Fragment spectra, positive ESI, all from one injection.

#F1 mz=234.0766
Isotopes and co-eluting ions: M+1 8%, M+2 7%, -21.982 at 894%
(112.073, 0.23) [C4H11NNaO+]
(144.993, 0.83) [C3H6NaO3S+ (C4H11NO lost)]
(163.003, 0.03) [C3H8NaO4S+ (C4H9N lost)]
(178.122, 0.11)
(186.019, 0.06)
(187.882, 0.04)
(193.080, 0.03)
(210.899, 0.03)
(218.153, 0.03)
(234.077, 1.00) [C7H17NNaO4S+ precursor]
Assignment: Tentatively C[N+](C)(CCO)CCCS(=O)(=O)[O-] (C7H17NO4S, [M+Na]+). (p = 0.54). Elutes at 279 s. Energy setting: 35.
Chance of each structure for C7H17NO4S [M+Na]+: C[N+](C)(CCO)CCCS(=O)(=O)[O-]: 0.54; other: 0.46

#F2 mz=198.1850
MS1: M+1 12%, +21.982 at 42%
(54.003, 0.02)
(56.050, 0.02) [C3H6N+]
(57.031, 0.02)
(69.070, 0.02) [C5H9+]
(81.070, 0.02) [C6H9+]
(83.086, 0.02) [C6H11+]
(86.060, 0.03) [C4H8NO+]
(95.061, 0.03)
(97.102, 0.02) [C7H13+]
(107.086, 0.02) [C8H11+ (C4H13NO lost)]
(152.107, 0.03)
(169.210, 0.02)
(181.104, 0.02)
(198.185, 1.00) [C12H24NO+ precursor]
Assignment: Composition C12H24NO+; not identified further. (p = 0.92). Elutes at 283 s. Energy setting: 35.
Chance of each structure for C12H23NO [M+H]+: Azacyclotridecan-2-one, O=C1CCCCCCCCCCCN1: 0.33; (8,8-dimethyl-1-oxaspiro[4.5]decan-2-yl)methanamine, CC1(C)CCC2(CCC(CN)O2)CC1: 0.04; other: 0.63

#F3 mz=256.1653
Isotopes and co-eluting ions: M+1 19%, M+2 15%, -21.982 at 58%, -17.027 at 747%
(55.892, 0.30)
(57.071, 0.48) [C4H9+]
(69.071, 0.28) [C5H9+]
(71.086, 0.30) [C5H11+]
(74.061, 0.34) [C3H8NO+]
(88.076, 0.73) [C4H10NO+]
(102.092, 0.47) [C5H12NO+]
(134.873, 0.39)
(137.059, 0.48) [C6H7N3O+•]
(138.062, 0.36)
(139.059, 0.36)
(140.062, 1.00) [C11H8+•]
(140.068, 0.29)
(156.184, 0.29)
(162.139, 0.31)
(193.134, 0.36) [C11H17N2O+ (CH5NO2 lost)]
(212.033, 0.35)
Assignment: Ion formula probably C12H22N3O3+. This scan alone may not settle the call. (p = 0.85). Elutes at 243 s. Energy setting: 35.

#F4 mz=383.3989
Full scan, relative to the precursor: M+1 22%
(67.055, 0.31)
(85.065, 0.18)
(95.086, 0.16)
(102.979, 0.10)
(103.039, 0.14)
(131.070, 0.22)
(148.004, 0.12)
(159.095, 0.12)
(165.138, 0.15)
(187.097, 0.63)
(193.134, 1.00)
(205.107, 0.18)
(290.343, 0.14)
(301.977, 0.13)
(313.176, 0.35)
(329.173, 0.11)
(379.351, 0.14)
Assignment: Fragments with one fitting formula: 131.070 C6H11O3+, 103.039 C4H7O3+, 95.086 C7H11+, 85.065 C5H9O+, 67.055 C5H7+. Elutes at 246 s. Energy setting: 35.

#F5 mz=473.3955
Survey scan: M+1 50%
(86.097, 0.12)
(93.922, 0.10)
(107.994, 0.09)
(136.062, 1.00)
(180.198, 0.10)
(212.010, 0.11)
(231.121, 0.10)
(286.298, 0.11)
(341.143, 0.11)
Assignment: Fragments with one fitting formula: 136.062 C5H6N5+, 86.097 C5H12N+. Commonly read as 136.062 (protonated adenine), though other structures fit. Tentative formulas, best first: C27H49N6O+ 0.26. Elutes at 302 s. Energy setting: 35.

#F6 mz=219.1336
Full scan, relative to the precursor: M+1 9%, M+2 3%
(60.045, 0.37) [C2H6NO+]
(72.081, 0.42) [C4H10N+]
(74.061, 0.04)
(86.097, 1.00) [C5H12N+]
(120.066, 0.04) [C4H10NO3+ (C5H9NO lost)]
(132.102, 0.29) [C6H14NO2+ (C3H5NO2 lost)]
(173.128, 0.18) [C8H17N2O2+ (CH2O2 lost)]
(201.123, 0.04) [C9H17N2O3+ (H2O lost)]
(219.134, 0.19) [C9H19N2O4+ precursor]
Assignment: Ion C9H19N2O4+, likely [M+H]+ of C9H18N2O4; structure open. (p = 0.98). Elutes at 252 s. Energy setting: 35.
Chance of each structure for C9H18N2O4 [M+H]+: Serylleucine, CC(C)CC(NC(=O)C(N)CO)C(=O)O: 0.30; Ser-Ile, CCC(C)C(NC(=O)C(N)CO)C(=O)O: 0.13; other: 0.57

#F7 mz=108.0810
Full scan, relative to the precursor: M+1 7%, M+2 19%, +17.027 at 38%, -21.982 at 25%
(58.066, 0.01) [C3H8N+ (C4H2 lost)]
(59.074, 0.01)
(67.055, 0.01) [C5H7+ (C2H3N lost)]
(80.050, 0.01) [C5H6N+ (C2H4 lost)]
(108.081, 1.00) [C7H10N+ precursor]
Assignment: Ion formula probably C7H10N+. (p = 0.68). Elutes at 231 s. Energy setting: 35.
Chance of each structure for C7H10N [M]+: 1-ethylpyridin-1-ium, CC[n+]1ccccc1: 0.12; other: 0.88

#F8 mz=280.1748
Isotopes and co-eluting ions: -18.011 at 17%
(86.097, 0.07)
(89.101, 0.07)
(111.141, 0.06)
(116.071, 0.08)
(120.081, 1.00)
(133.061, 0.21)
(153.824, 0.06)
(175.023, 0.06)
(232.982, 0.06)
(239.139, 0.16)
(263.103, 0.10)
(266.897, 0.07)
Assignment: Fragments with one fitting formula: 120.081 C8H10N+, 116.071 C5H10NO2+, 86.097 C5H12N+. Commonly read as 120.081 (phenylalanine immonium), though other structures fit. Tentative formulas, best first: C12H26NO6+ 0.20. Elutes at 245 s. Energy setting: 35.

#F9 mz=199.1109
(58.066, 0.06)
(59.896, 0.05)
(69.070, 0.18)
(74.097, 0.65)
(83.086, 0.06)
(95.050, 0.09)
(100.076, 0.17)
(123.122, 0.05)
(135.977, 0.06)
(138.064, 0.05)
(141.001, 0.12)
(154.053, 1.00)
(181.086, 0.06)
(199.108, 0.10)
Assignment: Mass differences fit C2H7N to 154.053. Fragments with one fitting formula: 95.050 C6H7O+, 83.086 C6H11+, 74.097 C4H12N+, 69.070 C5H9+. The spectrum may be mixed. Elutes at 266 s. Energy setting: 35.

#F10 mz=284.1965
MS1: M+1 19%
(58.903, 0.10)
(99.044, 0.24) [C5H7O2+]
(126.858, 0.11)
(149.948, 0.12)
(154.852, 0.11)
(193.088, 0.11)
(193.134, 0.32) [C11H17N2O+ (C3H9NO2 lost)]
(239.139, 1.00) [C12H19N2O3+ (C2H7N lost)]
(284.197, 0.13) [C14H26N3O3+ precursor]
Assignment: Ion formula probably C14H26N3O3+. This scan alone may not settle the call. (p = 0.84). Elutes at 269 s. Energy setting: 35.

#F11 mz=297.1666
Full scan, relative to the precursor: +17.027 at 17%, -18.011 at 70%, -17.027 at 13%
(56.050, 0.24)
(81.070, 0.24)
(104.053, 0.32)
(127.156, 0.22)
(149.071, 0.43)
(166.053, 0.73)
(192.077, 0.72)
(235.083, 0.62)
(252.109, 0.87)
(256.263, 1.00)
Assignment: Mass differences fit C2H7N to 252.109. Fragments with one fitting formula: 81.070 C6H9+. Elutes at 237 s. Energy setting: 35.

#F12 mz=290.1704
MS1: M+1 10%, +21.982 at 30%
(56.050, 0.10) [C3H6N+]
(58.066, 0.10) [C3H8N+]
(60.045, 0.16) [C2H6NO+]
(72.081, 0.31) [C4H10N+]
(74.061, 0.29) [C3H8NO+]
(86.097, 1.00) [C5H12N+]
(88.076, 0.16) [C4H10NO+]
(118.087, 0.09) [C5H12NO2+]
(122.081, 0.13) [C4H12NO3+]
(131.082, 0.27) [C5H11N2O2+]
(132.102, 0.15) [C6H14NO2+]
(143.118, 0.34) [C7H15N2O+]
(157.133, 0.31) [C8H17N2O+]
(159.076, 0.27) [C6H11N2O3+]
(171.113, 0.17) [C8H15N2O2+]
(173.128, 0.40) [C8H17N2O2+]
(174.100, 0.07)
(185.128, 0.22) [C9H17N2O2+]
(187.144, 0.10) [C9H19N2O2+]
(201.123, 0.37) [C9H17N2O3+ (C3H7NO2 lost)]
(211.006, 0.07)
(242.248, 0.44)
Assignment: Ion C12H24N3O5+, likely [M+H]+ of C12H23N3O5; structure open. (p = 0.74). Elutes at 246 s. Energy setting: 35.
Chance of each structure for C12H23N3O5 [M+H]+: Ser-Ala-Ile, CCC(C)C(NC(=O)C(C)NC(=O)C(N)CO)C(=O)O: 0.28; Ala-Ser-Ile, CCC(C)C(NC(=O)C(CO)NC(=O)C(C)N)C(=O)O: 0.06; Leu-Ala-Ser, CC(C)CC(N)C(=O)NC(C)C(=O)NC(CO)C(=O)O: 0.05; Thr-Gly-Ile, CCC(C)C(NC(=O)CNC(=O)C(N)C(C)O)C(=O)O: 0.03; other: 0.58

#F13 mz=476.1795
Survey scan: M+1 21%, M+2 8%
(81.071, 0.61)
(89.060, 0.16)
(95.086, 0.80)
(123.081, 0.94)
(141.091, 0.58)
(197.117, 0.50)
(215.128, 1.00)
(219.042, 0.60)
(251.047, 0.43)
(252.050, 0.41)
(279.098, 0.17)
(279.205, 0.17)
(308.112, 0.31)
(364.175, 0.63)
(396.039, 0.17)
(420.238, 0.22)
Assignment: Fragments with one fitting formula: 141.091 C8H13O2+, 123.081 C8H11O+, 95.086 C7H11+, 89.060 C4H9O2+, 81.071 C6H9+. Commonly read as 89.060 (polyethylene glycol unit), though other structures fit. Elutes at 266 s. Energy setting: 35.

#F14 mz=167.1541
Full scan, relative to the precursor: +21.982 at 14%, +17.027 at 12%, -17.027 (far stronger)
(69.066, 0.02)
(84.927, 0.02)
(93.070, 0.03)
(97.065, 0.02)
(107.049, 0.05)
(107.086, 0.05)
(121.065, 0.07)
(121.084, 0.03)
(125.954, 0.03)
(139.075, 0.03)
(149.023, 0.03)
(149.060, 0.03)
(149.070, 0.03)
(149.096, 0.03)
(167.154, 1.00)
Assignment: Ion formula probably C10H19N2+. This scan alone may not settle the call. Elutes at 275 s. Energy setting: 35.

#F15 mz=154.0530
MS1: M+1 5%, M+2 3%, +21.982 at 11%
(58.066, 0.32) [C3H8N+ (CH4O3S lost)]
(59.074, 0.04)
(72.081, 0.11) [C4H10N+ (H2O3S lost)]
(154.053, 1.00) [C4H12NO3S+ precursor]
Assignment: Ion C4H12NO3S+, likely [M+H]+ of C4H11NO3S; structure open. Likely class: Organic sulfonic acids and derivatives. (p = 0.82). Elutes at 265 s. Energy setting: 35.
Chance of each structure for C4H11NO3S [M+H]+: 2-(Dimethylamino)ethanesulfonic acid, CN(C)CCS(=O)(=O)O: 0.10; trimethyl(sulfomethyl)azanium, C[N+](C)(C)CS(=O)(=O)[O-]: 0.07; other: 0.83

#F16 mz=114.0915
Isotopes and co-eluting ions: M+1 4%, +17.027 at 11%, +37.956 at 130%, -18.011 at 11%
(50.961, 0.01)
(58.066, 0.01) [C3H8N+ (C3H4O lost)]
(68.050, 0.01) [C4H6N+ (C2H6O lost)]
(69.071, 0.06) [C5H9+ (CH3NO lost)]
(70.066, 0.02) [C4H8N+ (C2H4O lost)]
(71.086, 0.02) [C5H11+ (HNCO lost)]
(72.081, 0.02) [C4H10N+ (C2H2O lost)]
(78.938, 0.01)
(78.959, 0.01)
(79.055, 0.05) [C6H7+ (H2O + NH3 lost)]
(86.061, 0.03) [C4H8NO+ (C2H4 lost)]
(96.081, 0.06) [C6H10N+ (H2O lost)]
(97.065, 0.04) [C6H9O+ (NH3 lost)]
(97.084, 0.02)
(114.092, 1.00) [C6H12NO+ precursor]
Assignment: Tentatively Caprolactam, OC1=NCCCCC1 (C6H11NO, [M+H]+). (p = 0.69). Elutes at 296 s. Energy setting: 35.
Chance of each structure for C6H11NO [M+H]+: Caprolactam, OC1=NCCCCC1: 0.69; other: 0.31

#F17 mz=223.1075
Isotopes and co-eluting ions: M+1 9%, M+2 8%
(52.038, 0.03)
(95.086, 0.03)
(99.044, 0.16) [C5H7O2+]
(107.049, 0.04) [C7H7O+]
(120.081, 1.00) [C8H10N+]
(125.108, 0.04)
(149.023, 0.21) [C8H5O3+ (C3H10N2 lost)]
(149.060, 0.03)
(166.086, 0.57) [C9H12NO2+ (C2H3NO lost)]
(176.169, 0.03)
(177.102, 0.23) [C10H13N2O+ (CH2O2 lost)]
(214.904, 0.34)
(223.108, 0.10) [C11H15N2O3+ precursor]
Assignment: [M+H]+ of C11H14N2O3; probably Glycyl-phenylalanine, NCC(=O)NC(Cc1ccccc1)C(=O)O or a near isomer. Likely class: Carboxylic acids and derivatives. (p = 0.89). Elutes at 254 s. Energy setting: 35.
Chance of each structure for C11H14N2O3 [M+H]+: Glycyl-phenylalanine, NCC(=O)NC(Cc1ccccc1)C(=O)O: 0.89; other: 0.11

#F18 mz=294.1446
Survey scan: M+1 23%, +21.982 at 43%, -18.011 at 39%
(58.967, 0.04)
(78.092, 0.04)
(84.045, 0.10) [C4H6NO+]
(85.029, 0.08) [C4H5O2+]
(94.984, 0.04)
(101.071, 0.07) [C4H9N2O+]
(119.902, 0.04)
(120.081, 1.00) [C8H10N+]
(130.050, 0.28) [C5H8NO3+]
(147.076, 0.45) [C5H11N2O3+]
(166.086, 0.15) [C9H12NO2+]
(221.117, 0.28) [C13H17O3+ (CH3N3O lost)]
(276.134, 0.09) [C14H18N3O3+ (H2O lost)]
(277.118, 0.10)
(277.179, 0.07)
(287.734, 0.05)
(294.145, 0.24) [C14H20N3O4+ precursor]
Assignment: Tentatively Phe-Gln, NC(=O)CCC(NC(=O)C(N)Cc1ccccc1)C(=O)O or a related isomer (C14H19N3O4, [M+H]+). Likely class: Carboxylic acids and derivatives. (p = 0.66). Elutes at 237 s. Energy setting: 35.
Chance of each structure for C14H19N3O4 [M+H]+: Phe-Gln, NC(=O)CCC(NC(=O)C(N)Cc1ccccc1)C(=O)O: 0.38; other: 0.62

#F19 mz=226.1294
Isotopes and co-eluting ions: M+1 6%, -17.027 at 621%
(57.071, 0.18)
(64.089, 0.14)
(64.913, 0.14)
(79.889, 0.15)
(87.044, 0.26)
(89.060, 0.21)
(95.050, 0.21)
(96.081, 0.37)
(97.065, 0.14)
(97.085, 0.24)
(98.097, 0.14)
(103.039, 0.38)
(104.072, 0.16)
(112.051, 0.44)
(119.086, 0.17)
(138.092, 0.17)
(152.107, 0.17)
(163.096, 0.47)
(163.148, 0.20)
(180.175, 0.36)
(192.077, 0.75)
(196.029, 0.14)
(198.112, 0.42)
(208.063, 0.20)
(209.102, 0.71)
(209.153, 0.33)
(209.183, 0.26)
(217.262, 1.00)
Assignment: Ion formula probably C9H16N5O2+. This scan alone may not settle the call. Elutes at 265 s. Energy setting: 35.

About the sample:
MS platform: Q Exactive
Preparation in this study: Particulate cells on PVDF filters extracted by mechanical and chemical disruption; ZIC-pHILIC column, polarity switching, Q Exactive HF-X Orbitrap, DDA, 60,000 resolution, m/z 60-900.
Sample metadata: time: 96 hours; material: marine particulate matter on filter; dose: 90 nM; method: HILIC positive mode DDA; latitude and longitude as deposited: 48.15 N, 123.01 W; treatment: 13C7,15N-labelled homarine; setting: Puget Sound seawater, 8 m depth, summer
Title: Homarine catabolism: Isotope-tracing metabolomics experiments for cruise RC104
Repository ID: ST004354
